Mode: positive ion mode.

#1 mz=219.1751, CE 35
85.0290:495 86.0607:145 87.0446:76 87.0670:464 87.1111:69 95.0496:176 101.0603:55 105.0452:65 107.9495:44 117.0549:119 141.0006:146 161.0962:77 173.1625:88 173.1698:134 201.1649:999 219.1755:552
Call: Neutral losses: H2O to 201.1649, CH2O2 to 173.1698. Low-mass fragments fit 161.0962 C11H13O+, 95.0496 C6H7O+. Formula: undetermined. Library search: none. RT 143 s.

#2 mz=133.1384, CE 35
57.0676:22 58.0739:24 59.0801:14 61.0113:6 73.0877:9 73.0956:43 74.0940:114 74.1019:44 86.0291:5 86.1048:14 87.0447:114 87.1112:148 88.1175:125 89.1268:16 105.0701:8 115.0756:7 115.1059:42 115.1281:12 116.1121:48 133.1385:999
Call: Neutral losses: NH3 to 116.1121, CH3NO to 88.1175. Formula: undetermined. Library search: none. RT 120 s.

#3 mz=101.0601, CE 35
59.0499:999[C3H7O+] 73.0291:47[C3H5O2+] 101.0601:652[C5H9O2+ precursor]
Call: Ion formula probably C5H9O2+. RT 110 s.
Possible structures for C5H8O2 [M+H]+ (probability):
Allyl acetate, C=CCOC(C)=O: 0.33
CCC(=O)C(C)=O: 0.04
other: 0.63

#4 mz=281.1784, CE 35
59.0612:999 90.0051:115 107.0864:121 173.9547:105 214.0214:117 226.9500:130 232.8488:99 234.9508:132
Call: Ion formula probably C12H26NO6+. What was isolated is the M+1 isotope of that ion. RT 118 s.

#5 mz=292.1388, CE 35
87.0447:999[C4H7O2+] 173.0809:56[C8H13O4+]
Call: Ion formula probably C12H22NO7+. RT 124 s.

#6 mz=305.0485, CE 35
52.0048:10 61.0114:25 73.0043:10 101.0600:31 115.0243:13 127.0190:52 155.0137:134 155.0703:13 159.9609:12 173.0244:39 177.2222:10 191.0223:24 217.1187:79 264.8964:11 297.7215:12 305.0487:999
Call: Low-mass fragments fit 101.0600 C5H9O2+. Formula: undetermined. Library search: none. RT 112 s.

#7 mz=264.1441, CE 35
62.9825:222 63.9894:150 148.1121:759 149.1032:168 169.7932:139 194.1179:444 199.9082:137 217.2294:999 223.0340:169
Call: Ion formula probably C11H22NO6+. This ion alone may not settle the call. RT 122 s.

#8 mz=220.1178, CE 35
59.0500:73[C3H7O+] 101.0602:999[C5H9O2+] 161.0962:579 203.1067:48
Call: Ion formula probably C9H18NO5+. RT 108 s.

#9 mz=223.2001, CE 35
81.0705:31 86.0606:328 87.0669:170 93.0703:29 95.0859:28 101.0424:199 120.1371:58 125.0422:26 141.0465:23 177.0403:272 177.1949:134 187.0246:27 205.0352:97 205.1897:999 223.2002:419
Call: Neutral losses: H2O to 205.1897, CH2O2 to 177.1949. Formula: undetermined. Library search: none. RT 137 s.

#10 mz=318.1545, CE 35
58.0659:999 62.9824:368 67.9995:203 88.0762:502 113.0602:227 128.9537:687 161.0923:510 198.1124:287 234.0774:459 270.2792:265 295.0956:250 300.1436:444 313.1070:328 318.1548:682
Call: Low-mass fragments fit 161.0923 C6H13N2O3+, 113.0602 C6H9O2+, 88.0762 C4H10NO+. Formula: undetermined. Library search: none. RT 142 s.

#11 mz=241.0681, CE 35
71.0498:25 85.0290:300[C4H5O2+] 117.0550:72[C5H9O3+] 125.0211:856[C4H6NaO3+] 125.1075:138 126.0916:44 139.0366:999[C5H8NaO3+] 157.0475:24 171.1127:428 172.0968:25 180.0632:48 193.1329:20 195.1396:26 217.9998:95 241.0679:156[C9H14NaO6+ precursor]
Call: Ion formula probably C9H14NaO6+. RT 145 s.

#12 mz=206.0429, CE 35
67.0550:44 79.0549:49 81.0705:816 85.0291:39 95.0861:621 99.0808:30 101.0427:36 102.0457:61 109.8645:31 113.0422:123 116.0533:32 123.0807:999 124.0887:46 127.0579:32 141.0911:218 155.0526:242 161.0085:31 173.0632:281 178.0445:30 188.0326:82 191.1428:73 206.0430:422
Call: Low-mass fragments fit 81.0705 C6H9+. Formula: undetermined. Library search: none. RT 132 s.

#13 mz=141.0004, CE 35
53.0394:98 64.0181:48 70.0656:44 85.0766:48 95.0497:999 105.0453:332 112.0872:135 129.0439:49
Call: Composition C6H5O2S+; not identified further. Much of the strong signal is not assigned to this ion. The spectrum may be mixed. RT 125 s.

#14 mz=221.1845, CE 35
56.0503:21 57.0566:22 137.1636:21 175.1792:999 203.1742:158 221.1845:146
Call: Neutral losses: H2O to 203.1742, CH2O2 to 175.1792. Formula: undetermined. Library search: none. RT 145 s.

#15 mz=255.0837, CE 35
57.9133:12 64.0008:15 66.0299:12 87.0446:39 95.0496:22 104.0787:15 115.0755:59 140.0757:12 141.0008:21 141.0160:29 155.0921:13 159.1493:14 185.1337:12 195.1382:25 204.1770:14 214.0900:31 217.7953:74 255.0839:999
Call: Composition C10H16NaO6+; not identified further. A better scan would help confirm this. RT 112 s.

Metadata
Mass spectrometer: Q Exactive
Run type: standard
Method: HILIC positive mode DDA
Material: standard mix of compounds in water
This injection: chromatography: HILIC; SeQuant ZIC- pHILIC (150 x 2.1mm,5um); sample source: Standards
Data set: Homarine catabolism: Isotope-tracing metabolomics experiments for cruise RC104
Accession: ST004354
